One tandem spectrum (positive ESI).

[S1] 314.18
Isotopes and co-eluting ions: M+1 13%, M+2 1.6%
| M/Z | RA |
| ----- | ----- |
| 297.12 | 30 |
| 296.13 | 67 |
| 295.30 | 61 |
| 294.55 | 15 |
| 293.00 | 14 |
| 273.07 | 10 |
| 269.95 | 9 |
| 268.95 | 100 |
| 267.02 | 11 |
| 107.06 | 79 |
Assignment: Best ion formula, uncertain: C12H28NO8+. The call may need more than this one scan. RT 11.6 min. Collision energy 35.

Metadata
Listed for the study as a whole: Medicago truncatula, blank sample
Acquired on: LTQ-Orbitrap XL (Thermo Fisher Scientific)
Run details: cultivar: Jemalong A17; treatment: 15N-labeled; tissue: shoot
Dataset: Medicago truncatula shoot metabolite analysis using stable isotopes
